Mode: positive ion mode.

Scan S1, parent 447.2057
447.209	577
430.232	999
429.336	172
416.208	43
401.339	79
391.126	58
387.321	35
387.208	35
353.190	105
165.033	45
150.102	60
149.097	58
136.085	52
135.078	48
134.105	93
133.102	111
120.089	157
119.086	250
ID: Fragments with one fitting formula: 150.102 C8H12N3+, 119.086 C9H11+. No confident formula. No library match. RT = 0.8 min

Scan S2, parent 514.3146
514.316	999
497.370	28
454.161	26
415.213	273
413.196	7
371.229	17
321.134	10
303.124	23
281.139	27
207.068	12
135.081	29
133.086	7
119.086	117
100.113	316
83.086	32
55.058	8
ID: Fragments with one fitting formula: 135.081 C9H11O+, 119.086 C9H11+, 100.113 C6H14N+, 83.086 C6H11+. Tentative formulas, best first: C30H44NO6+ 0.24. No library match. RT = 0.9 min

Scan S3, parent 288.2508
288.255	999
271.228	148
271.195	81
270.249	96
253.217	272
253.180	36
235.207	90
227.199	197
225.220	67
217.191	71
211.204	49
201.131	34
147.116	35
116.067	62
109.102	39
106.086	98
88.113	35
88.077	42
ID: Ion formula probably C16H34NO3+. A better scan would help confirm this. RT = 0.9 min.
Assigned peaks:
109.102: C8H13+
147.116: C11H15+
225.220: C15H29O+
235.207: C16H27O+
253.217: C16H29O2+
271.228: C16H31O3+
288.255: precursor

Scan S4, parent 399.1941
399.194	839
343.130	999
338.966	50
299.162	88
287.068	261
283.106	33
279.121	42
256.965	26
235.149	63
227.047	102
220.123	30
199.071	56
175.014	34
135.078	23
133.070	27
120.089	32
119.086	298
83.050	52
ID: Fragments with one fitting formula: 119.086 C9H11+, 83.050 C5H7O+. Tentative formulas, best first: C19H31N2O5S+ 0.18. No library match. RT = 0.9 min

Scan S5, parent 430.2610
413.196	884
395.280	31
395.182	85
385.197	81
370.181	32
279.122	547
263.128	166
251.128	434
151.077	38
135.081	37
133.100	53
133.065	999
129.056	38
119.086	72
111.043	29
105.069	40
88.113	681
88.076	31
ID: Fragments with one fitting formula: 119.086 C9H11+, 88.113 C5H14N+. No confident formula. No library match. RT = 0.9 min

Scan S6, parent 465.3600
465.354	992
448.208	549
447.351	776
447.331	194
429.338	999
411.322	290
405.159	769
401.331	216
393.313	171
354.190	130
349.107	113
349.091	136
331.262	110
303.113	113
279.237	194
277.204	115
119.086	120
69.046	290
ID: Ion formula probably C28H49O5+. A better scan would help confirm this. RT = 0.9 min

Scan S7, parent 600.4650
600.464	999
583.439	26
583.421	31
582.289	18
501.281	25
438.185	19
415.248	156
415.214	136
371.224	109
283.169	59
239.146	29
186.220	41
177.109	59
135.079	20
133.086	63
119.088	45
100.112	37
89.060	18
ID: Ion formula probably C30H66NO10+. RT = 0.9 min

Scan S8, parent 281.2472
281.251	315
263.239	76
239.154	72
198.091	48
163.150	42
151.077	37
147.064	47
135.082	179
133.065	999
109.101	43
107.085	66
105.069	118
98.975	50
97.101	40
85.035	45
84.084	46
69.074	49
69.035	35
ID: Ion formula C18H33O2+; adduct and structure open. A better scan would help confirm this. RT = 0.9 min

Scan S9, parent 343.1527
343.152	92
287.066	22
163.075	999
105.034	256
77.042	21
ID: Tentatively Di(propylene glycol) dibenzoate, CC(COCC(C)OC(=O)c1ccccc1)OC(=O)c1ccccc1 (C20H22O5, [M+H]+). Likely class: Benzene and substituted derivatives. RT = 0.9 min.
Structure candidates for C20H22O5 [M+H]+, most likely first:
Di(propylene glycol) dibenzoate, CC(COCC(C)OC(=O)c1ccccc1)OC(=O)c1ccccc1 (0.69)
2-(2-benzoyloxypropoxy)propyl benzoate, CC(COC(=O)c1ccccc1)OCC(C)OC(=O)c1ccccc1 (0.09)
3-(3-benzoyloxypropoxy)propyl benzoate, O=C(OCCCOCCCOC(=O)c1ccccc1)c1ccccc1 (0.08)
2-(1-benzoyloxypropan-2-yloxy)propyl benzoate, CC(COC(=O)c1ccccc1)OC(C)COC(=O)c1ccccc1 (0.08)
other (0.06)
Assigned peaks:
105.034: C7H5O+
163.075: C10H11O2+
343.152: precursor

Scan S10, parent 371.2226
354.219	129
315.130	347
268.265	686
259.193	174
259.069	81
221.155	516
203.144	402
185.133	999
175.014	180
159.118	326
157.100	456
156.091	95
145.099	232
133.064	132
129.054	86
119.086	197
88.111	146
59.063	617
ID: Fragments with one fitting formula: 159.118 C12H15+, 119.086 C9H11+, 88.111 C5H14N+. No confident formula. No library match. RT = 0.9 min

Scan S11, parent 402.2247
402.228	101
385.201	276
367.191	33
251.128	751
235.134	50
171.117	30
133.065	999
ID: Ion formula probably C23H32NO5+. RT = 0.9 min.
Assigned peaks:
133.065: C9H9O+
235.134: C14H19O3+
251.128: C14H19O4+
385.201: C23H29O5+
402.228: precursor

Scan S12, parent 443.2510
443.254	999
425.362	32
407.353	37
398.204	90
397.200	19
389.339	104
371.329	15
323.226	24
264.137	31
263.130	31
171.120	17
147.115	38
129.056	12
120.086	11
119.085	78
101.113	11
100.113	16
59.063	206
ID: Fragments with one fitting formula: 119.085 C9H11+, 100.113 C6H14N+. No confident formula. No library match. RT = 0.9 min

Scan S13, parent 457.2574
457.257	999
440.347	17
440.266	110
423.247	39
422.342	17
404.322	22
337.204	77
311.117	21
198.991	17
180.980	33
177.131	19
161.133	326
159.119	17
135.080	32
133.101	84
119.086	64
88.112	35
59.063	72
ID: Fragments with one fitting formula: 161.133 C12H17+, 133.101 C10H13+, 119.086 C9H11+, 88.112 C5H14N+. No confident formula. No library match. RT = 0.9 min

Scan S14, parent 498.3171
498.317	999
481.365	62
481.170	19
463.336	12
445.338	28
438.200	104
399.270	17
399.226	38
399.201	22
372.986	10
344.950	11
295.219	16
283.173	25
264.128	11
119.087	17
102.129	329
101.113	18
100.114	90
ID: Fragments with one fitting formula: 119.087 C9H11+, 102.129 C6H16N+. No confident formula. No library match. RT = 0.9 min

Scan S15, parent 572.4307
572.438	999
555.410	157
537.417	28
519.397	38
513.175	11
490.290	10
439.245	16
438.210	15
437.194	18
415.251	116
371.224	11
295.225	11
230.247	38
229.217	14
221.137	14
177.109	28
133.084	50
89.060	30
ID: Fragments with one fitting formula: 89.060 C4H9O2+. No confident formula. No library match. RT = 1.0 min

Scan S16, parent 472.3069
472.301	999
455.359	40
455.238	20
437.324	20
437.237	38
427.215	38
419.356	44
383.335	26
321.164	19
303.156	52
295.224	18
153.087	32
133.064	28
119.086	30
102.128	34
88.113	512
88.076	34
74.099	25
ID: Fragments with one fitting formula: 119.086 C9H11+, 102.128 C6H16N+, 88.113 C5H14N+, 88.076 C4H10NO+. No confident formula. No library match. RT = 1.0 min

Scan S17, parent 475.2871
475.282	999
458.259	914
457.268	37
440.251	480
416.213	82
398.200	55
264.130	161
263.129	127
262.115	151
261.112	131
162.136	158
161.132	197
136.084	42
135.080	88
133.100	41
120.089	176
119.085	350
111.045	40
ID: Neutral losses: NH3 to 458.259, H2O + NH3 to 440.251. Fragments with one fitting formula: 161.132 C12H17+, 119.085 C9H11+. Tentative formulas, best first: C23H40N4NaO5+ 0.11. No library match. RT = 1.0 min

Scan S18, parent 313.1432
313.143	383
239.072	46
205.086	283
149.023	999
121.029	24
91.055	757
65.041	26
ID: [M+H]+ of C19H20O4; probably Benzyl butyl phthalate, CCCCOC(=O)c1ccccc1C(=O)OCc1ccccc1 or a near isomer. RT = 1.0 min.
Structure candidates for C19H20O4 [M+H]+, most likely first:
Benzyl butyl phthalate, CCCCOC(=O)c1ccccc1C(=O)OCc1ccccc1 (0.45)
other (0.55)
Assigned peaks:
91.055: C7H7+
149.023: C8H5O3+
205.086: C12H13O3+
239.072: C15H11O3+
313.143: precursor

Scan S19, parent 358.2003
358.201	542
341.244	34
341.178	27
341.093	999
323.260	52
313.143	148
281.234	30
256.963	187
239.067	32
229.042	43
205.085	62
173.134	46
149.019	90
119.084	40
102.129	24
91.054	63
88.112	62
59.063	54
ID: Ion formula probably C21H28NO4+. The call may need more than this one scan. Much of the strong signal is not assigned to this ion. RT = 1.0 min

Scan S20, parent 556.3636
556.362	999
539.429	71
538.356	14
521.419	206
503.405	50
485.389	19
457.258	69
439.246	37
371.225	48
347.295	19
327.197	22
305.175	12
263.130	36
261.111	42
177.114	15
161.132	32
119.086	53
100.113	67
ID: Ion formula probably C33H50NO6+. The call may need more than this one scan. RT = 1.0 min

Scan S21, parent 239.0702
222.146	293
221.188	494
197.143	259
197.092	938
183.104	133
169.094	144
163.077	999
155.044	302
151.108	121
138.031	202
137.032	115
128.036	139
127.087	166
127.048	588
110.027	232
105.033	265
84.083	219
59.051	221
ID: Neutral losses: C5H7NO3 to 110.027. Fragments with one fitting formula: 127.087 C6H11N2O+. No confident formula. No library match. RT = 1.0 min

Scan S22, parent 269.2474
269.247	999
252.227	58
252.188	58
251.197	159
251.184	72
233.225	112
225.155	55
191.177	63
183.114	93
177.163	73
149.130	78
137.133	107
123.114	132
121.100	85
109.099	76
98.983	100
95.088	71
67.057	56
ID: Fragments with one fitting formula: 137.133 C10H17+. No confident formula. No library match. RT = 1.0 min

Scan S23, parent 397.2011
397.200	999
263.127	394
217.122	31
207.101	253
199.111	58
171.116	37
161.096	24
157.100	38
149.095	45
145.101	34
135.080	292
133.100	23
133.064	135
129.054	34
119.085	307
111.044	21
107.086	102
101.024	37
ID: Ion formula probably C24H29O5+. RT = 1.1 min.
Structure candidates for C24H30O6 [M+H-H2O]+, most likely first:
Dimethyldibenzylidene sorbitol, Cc1ccc(C2OC3COC(c4ccc(C)c(C)c4)OC3C(C(O)CO)O2)cc1C (0.10)
Cc1cc(C)cc(C2OC3COC(c4cc(C)cc(C)c4)OC3C(C(O)CO)O2)c1 (0.03)
other (0.87)
Assigned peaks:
101.024: C4H5O3+
107.086: C8H11+
111.044: C6H7O2+
119.085: C9H11+
129.054: C6H9O3+
133.064: C9H9O+
133.100: C10H13+
135.080: C9H11O+
145.101: C11H13+
149.095: C10H13O+
157.100: C12H13+
161.096: C11H13O+
171.116: C13H15+
199.111: C14H15O+
207.101: C12H15O3+
217.122: C14H17O2+
263.127: C15H19O4+
397.200: precursor

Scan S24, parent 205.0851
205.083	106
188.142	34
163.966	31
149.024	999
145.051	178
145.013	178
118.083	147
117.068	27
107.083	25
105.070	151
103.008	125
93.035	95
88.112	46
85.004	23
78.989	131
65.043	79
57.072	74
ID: C12H13O3+; most likely C12H12O3 as [M+H]+. No structure assigned. RT = 1.1 min.
Structure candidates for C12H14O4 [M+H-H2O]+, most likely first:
Diethyl phthalate, CCOC(=O)c1ccccc1C(=O)OCC (0.14)
Monobutyl phthalate, CCCCOC(=O)c1ccccc1C(=O)O (0.07)
other (0.79)
Assigned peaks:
105.070: C8H9+
149.024: C8H5O3+

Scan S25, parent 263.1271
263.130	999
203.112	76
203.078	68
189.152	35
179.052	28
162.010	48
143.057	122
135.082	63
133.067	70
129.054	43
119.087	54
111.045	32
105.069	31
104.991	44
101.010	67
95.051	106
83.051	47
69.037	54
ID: Fragments with one fitting formula: 111.045 C6H7O2+. No confident formula. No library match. RT = 1.1 min

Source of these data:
Source: Homo sapiens
Sample: treatment: rest; clinical group: scleroderma, high risk, normal pulmonary pressures; method: reversed-phase LC-MS, positive mode, QTOF; material: plasma
Project: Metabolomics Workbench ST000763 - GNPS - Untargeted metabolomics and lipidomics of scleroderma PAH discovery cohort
